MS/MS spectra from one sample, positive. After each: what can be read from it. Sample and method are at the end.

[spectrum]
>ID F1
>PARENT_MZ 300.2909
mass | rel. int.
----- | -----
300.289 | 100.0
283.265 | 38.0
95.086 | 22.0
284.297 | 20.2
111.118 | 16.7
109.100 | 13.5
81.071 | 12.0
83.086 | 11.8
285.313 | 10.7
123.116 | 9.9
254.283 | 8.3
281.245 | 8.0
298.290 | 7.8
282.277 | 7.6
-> Composition C18H38NO2+; not identified further. tR 320 s.

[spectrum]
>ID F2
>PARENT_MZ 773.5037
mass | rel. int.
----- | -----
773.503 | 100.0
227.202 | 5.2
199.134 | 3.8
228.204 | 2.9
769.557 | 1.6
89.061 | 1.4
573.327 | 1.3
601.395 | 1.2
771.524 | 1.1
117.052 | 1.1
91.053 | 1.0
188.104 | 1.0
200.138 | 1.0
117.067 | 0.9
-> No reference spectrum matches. No confident formula. Low-mass fragments fit 89.061 C4H9O2+. Possible markers: 89.061 (polyethylene glycol unit). tR 331 s.

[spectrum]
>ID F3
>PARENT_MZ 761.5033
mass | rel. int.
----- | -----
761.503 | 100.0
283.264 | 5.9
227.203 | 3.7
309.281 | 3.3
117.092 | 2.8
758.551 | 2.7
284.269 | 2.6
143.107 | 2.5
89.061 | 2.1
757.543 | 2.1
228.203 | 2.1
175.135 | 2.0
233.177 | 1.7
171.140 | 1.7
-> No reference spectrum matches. No confident formula. Low-mass fragments fit 143.107 C8H15O2+, 117.092 C6H13O2+, 89.061 C4H9O2+. Possible markers: 89.061 (polyethylene glycol unit). tR 345 s.

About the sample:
Organism: Homo sapiens
Acquired on: maXis
Material: feces (swab extract)
Method: RP C18 LC-MS/MS positive, maXis qTOF
Extract: 90% ethanol
Title: AMG 500 antibiotics 09222016
